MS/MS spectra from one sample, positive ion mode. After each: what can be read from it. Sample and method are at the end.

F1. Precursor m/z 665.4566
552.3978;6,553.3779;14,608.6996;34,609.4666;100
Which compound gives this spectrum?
Ion formula C42H64O4P+; adduct and structure open. What was isolated is the M+2 isotope of that ion. Retention 3553 s.

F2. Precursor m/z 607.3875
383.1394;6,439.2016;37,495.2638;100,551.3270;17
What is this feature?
Likely formula C38H55O4P ([M+H]+, ion C38H56O4P+). Retention 3555 s.
Structure candidates for C38H55O4P [M+H]+, most likely first: CC(C)(C)c1ccc(OP(=O)(Oc2ccc(C(C)(C)C)cc2C(C)(C)C)Oc2ccc(C(C)(C)C)cc2C(C)(C)C)cc1 (in silico) (0.16); (2-tert-butylphenyl) bis(2,4-ditert-butylphenyl) phosphate, CC(C)(C)c1ccc(OP(=O)(Oc2ccccc2C(C)(C)C)Oc2ccc(C(C)(C)C)cc2C(C)(C)C)c(C(C)(C)C)c1 (0.04); other (0.80)
Peaks: 551.3270 C34H48O4P+ loss of C4H8; 495.2638 C30H40O4P+; 439.2016 C26H32O4P+; 383.1394 C22H24O4P+

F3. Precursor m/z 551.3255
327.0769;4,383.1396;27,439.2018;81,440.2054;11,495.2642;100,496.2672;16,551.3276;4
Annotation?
[M+H]+ of C34H47O4P; best candidate, uncertain: bis(2,4-ditert-butylphenyl) phenyl phosphate, CC(C)(C)c1ccc(OP(=O)(Oc2ccccc2)Oc2ccc(C(C)(C)C)cc2C(C)(C)C)c(C(C)(C)C)c1. Likely class: Organic phosphoric acids and derivatives. Retention 3558 s.
Structure candidates for C34H47O4P [M+H]+, most likely first: bis(2,4-ditert-butylphenyl) phenyl phosphate, CC(C)(C)c1ccc(OP(=O)(Oc2ccccc2)Oc2ccc(C(C)(C)C)cc2C(C)(C)C)c(C(C)(C)C)c1 (0.54); other (0.46)
Peaks: 551.3276 C34H48O4P+ (precursor); 495.2642 C30H40O4P+ loss of C4H8; 439.2018 C26H32O4P+; 383.1396 C22H24O4P+

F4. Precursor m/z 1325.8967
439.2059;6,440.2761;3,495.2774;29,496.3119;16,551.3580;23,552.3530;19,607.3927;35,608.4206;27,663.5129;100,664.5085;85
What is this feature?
Ion formula C84H127O8P2+; adduct and structure open. This ion alone may not settle the call. Much of the strong signal is not assigned to this ion. Retention 3559 s.

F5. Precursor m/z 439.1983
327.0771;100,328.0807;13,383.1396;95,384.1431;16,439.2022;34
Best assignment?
Likely formula C26H31O4P ([M+H]+, ion C26H32O4P+). Retention 3561 s.
Structure candidates for C26H31O4P [M+H]+, most likely first: bis(4-tert-butylphenyl) phenyl phosphate, CC(C)(C)c1ccc(OP(=O)(Oc2ccccc2)Oc2ccc(C(C)(C)C)cc2)cc1 (0.30); bis(2-tert-butylphenyl) phenyl phosphate, CC(C)(C)c1ccccc1OP(=O)(Oc1ccccc1)Oc1ccccc1C(C)(C)C (0.12); (2,4-ditert-butylphenyl) diphenyl phosphate, CC(C)(C)c1ccc(OP(=O)(Oc2ccccc2)Oc2ccccc2)c(C(C)(C)C)c1 (0.03); other (0.55)
Peaks: 439.2022 C26H32O4P+ (precursor); 383.1396 C22H24O4P+ loss of C4H8; 327.0771 C18H16O4P+

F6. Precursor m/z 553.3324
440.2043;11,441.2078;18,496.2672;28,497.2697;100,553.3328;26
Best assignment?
Candidate ion formulas, none certain: C28H50NaO9+ 0.32. Losses from the precursor: C4H8 to 497.2697. Retention 3587 s.

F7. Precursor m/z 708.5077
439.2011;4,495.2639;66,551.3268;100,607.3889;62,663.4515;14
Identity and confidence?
Candidate ion formulas, none certain: C44H71NO4P+ 0.15. Losses from the precursor: C2H7N to 663.4515. Retention 3589 s.

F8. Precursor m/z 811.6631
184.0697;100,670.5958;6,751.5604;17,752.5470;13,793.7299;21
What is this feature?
Tentative composition C47H92N2O6P+. A better scan would help confirm this. Retention 3598 s.

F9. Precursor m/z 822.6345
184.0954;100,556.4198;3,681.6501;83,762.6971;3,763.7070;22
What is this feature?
Tentative composition C48H89NO7P+. A better scan would help confirm this. Retention 3606 s.
Peaks: 681.6501 C47H85O2+; 184.0954 C9H14NO3+

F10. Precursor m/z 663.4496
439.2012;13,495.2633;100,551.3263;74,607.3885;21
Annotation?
Likely Tris(2,4-di-tert-butylphenyl)phosphate, CC(C)(C)c1ccc(OP(=O)(Oc2ccc(C(C)(C)C)cc2C(C)(C)C)Oc2ccc(C(C)(C)C)cc2C(C)(C)C)c(C(C)(C)C)c1 or a close isomer (C42H63O4P, [M+H]+). Likely class: Organic phosphoric acids and derivatives. Retention 3608 s.
Structure candidates for C42H63O4P [M+H]+, most likely first: Tris(2,4-di-tert-butylphenyl)phosphate, CC(C)(C)c1ccc(OP(=O)(Oc2ccc(C(C)(C)C)cc2C(C)(C)C)Oc2ccc(C(C)(C)C)cc2C(C)(C)C)c(C(C)(C)C)c1 (0.40); tris(3,5-ditert-butylphenyl) phosphate, CC(C)(C)c1cc(OP(=O)(Oc2cc(C(C)(C)C)cc(C(C)(C)C)c2)Oc2cc(C(C)(C)C)cc(C(C)(C)C)c2)cc(C(C)(C)C)c1 (0.04); other (0.56)
Peaks: 607.3885 C38H56O4P+ loss of C4H8; 551.3263 C34H48O4P+; 495.2633 C30H40O4P+; 439.2012 C26H32O4P+

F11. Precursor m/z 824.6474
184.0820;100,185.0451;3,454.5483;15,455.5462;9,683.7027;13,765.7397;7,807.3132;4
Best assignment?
Ion formula C48H91NO7P+; adduct and structure open. A better scan would help confirm this. Retention 3610 s.

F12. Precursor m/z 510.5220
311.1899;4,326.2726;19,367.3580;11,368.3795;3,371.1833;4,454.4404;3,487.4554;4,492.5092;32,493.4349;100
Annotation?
Tentative composition C33H68NO2+. Much of the strong signal is not assigned to this ion. Retention 3611 s.

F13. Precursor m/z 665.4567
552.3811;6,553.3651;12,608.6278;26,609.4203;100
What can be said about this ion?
[M+H]+ of C42H63O4P; best candidate, uncertain: Tris(2,4-di-tert-butylphenyl)phosphate, CC(C)(C)c1ccc(OP(=O)(Oc2ccc(C(C)(C)C)cc2C(C)(C)C)Oc2ccc(C(C)(C)C)cc2C(C)(C)C)c(C(C)(C)C)c1. What was isolated is the M+2 isotope of that ion. Retention 3614 s.

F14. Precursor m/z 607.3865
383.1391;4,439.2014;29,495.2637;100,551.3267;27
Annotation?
Likely formula C38H55O4P ([M+H]+, ion C38H56O4P+). Likely class: Organic phosphoric acids and derivatives. Retention 3615 s.
Structure candidates for C38H55O4P [M+H]+, most likely first: CC(C)(C)c1ccc(OP(=O)(Oc2ccc(C(C)(C)C)cc2C(C)(C)C)Oc2ccc(C(C)(C)C)cc2C(C)(C)C)cc1 (in silico) (0.16); (2-tert-butylphenyl) bis(2,4-ditert-butylphenyl) phosphate, CC(C)(C)c1ccc(OP(=O)(Oc2ccccc2C(C)(C)C)Oc2ccc(C(C)(C)C)cc2C(C)(C)C)c(C(C)(C)C)c1 (0.04); other (0.80)
Peaks: 551.3267 C34H48O4P+ loss of C4H8; 495.2637 C30H40O4P+; 439.2014 C26H32O4P+

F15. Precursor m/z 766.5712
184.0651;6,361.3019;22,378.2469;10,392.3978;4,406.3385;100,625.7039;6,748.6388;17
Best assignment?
Tentative composition C44H81NO7P+. A better scan would help confirm this. Retention 3625 s.

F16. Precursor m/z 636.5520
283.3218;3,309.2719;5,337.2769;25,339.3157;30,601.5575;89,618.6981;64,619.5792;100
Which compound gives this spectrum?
Tentative composition C39H74NO5+. A better scan would help confirm this. Much of the strong signal is not assigned to this ion. Retention 3630 s.

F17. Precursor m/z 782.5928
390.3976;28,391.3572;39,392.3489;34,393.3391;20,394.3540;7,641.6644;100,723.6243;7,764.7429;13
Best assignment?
Tentative composition C45H83NO7P+. What was isolated is the M+2 isotope of that ion. Retention 3635 s.

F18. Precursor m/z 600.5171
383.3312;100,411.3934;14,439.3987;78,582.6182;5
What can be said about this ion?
Tentative composition C35H70NO6+. A better scan would help confirm this. Much of the strong signal is not assigned to this ion. Retention 3641 s.

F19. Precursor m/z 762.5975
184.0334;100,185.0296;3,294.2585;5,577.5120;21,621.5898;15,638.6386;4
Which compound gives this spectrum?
Tentative composition C42H85NO8P+. A better scan would help confirm this. Retention 3642 s.

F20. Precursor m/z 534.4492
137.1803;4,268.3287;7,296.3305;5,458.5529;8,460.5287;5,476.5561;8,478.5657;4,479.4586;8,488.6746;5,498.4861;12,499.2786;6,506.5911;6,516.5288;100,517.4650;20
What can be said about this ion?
Ion formula C33H60NO4+; adduct and structure open. A better scan would help confirm this. Retention 3663 s.

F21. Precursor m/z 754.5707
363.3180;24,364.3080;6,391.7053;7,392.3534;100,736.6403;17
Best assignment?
Ion formula C43H81NO7P+; adduct and structure open. A better scan would help confirm this. Retention 3666 s.

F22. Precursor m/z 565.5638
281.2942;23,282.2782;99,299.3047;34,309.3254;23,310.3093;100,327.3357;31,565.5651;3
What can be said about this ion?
Likely N-[2-(hexadecanoylamino)ethyl]octadecanamide, CCCCCCCCCCCCCCCCCC(=O)NCCNC(=O)CCCCCCCCCCCCCCC or a close isomer (C36H72N2O2, [M+H]+). Likely class: Fatty Acyls. Retention 3668 s.
Structure candidates for C36H72N2O2 [M+H]+, most likely first: N-[2-(hexadecanoylamino)ethyl]octadecanamide, CCCCCCCCCCCCCCCCCC(=O)NCCNC(=O)CCCCCCCCCCCCCCC (0.73); other (0.27)
Peaks: 565.5651 C36H73N2O2+ (precursor); 327.3357 C20H43N2O+; 310.3093 C20H40NO+; 309.3254 C20H41N2+; 299.3047 C18H39N2O+; 282.2782 C18H36NO+; 281.2942 C18H37N2+

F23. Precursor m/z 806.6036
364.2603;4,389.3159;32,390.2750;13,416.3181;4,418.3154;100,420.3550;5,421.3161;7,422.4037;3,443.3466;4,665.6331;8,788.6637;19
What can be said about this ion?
Ion formula C47H85NO7P+; adduct and structure open. A better scan would help confirm this. Retention 3671 s.

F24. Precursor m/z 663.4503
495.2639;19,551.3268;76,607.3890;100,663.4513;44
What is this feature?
Likely Tris(2,4-di-tert-butylphenyl)phosphate, CC(C)(C)c1ccc(OP(=O)(Oc2ccc(C(C)(C)C)cc2C(C)(C)C)Oc2ccc(C(C)(C)C)cc2C(C)(C)C)c(C(C)(C)C)c1 (C42H63O4P, [M+H]+). Likely class: Organic phosphoric acids and derivatives. Retention 3673 s.
Structure candidates for C42H63O4P [M+H]+, most likely first: Tris(2,4-di-tert-butylphenyl)phosphate, CC(C)(C)c1ccc(OP(=O)(Oc2ccc(C(C)(C)C)cc2C(C)(C)C)Oc2ccc(C(C)(C)C)cc2C(C)(C)C)c(C(C)(C)C)c1 (0.78); other (0.22)
Peaks: 663.4513 C42H64O4P+ (precursor); 607.3890 C38H56O4P+ loss of C4H8; 551.3268 C34H48O4P+; 495.2639 C30H40O4P+

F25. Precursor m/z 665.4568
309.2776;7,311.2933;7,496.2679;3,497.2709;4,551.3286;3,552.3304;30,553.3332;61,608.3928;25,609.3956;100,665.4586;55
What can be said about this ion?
Tentative composition C42H64O4P+. What was isolated is the M+2 isotope of that ion. Retention 3674 s.

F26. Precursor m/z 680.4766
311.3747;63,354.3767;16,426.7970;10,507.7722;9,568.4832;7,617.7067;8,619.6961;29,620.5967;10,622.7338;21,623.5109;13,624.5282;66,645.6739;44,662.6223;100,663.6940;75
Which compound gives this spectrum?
Tentative composition C42H67NO4P+. This ion alone may not settle the call. Much of the strong signal is not assigned to this ion. Retention 3677 s.

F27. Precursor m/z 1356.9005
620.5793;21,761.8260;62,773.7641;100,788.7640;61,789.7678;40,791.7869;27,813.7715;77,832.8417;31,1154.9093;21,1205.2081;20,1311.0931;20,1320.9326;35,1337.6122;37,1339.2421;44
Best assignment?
Tentative composition C68H130N3O23+. This ion alone may not settle the call. Much of the strong signal is not assigned to this ion. Retention 3690 s.

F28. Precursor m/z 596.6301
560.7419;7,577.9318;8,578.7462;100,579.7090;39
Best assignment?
Tentative composition C39H82NO2+. A better scan would help confirm this. Retention 3692 s.

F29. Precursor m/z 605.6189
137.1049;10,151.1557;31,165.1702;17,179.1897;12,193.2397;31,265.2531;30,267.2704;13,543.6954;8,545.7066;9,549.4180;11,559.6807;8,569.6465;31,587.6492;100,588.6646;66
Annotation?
Tentative composition C41H81O2+. A better scan would help confirm this. Retention 3693 s.

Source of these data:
Organism or sample type: Homo sapiens
Acquired on: LTQ Orbitrap Velos
Material: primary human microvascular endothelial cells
Time: 36 h
Treatment: icMERS-CoV infection
Extract: MPLEx chloroform phase (lipids)
Method: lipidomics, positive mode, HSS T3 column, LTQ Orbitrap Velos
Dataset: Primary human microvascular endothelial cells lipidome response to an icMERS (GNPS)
Tags: omics, lipidomics, MERS-CoV
MassIVE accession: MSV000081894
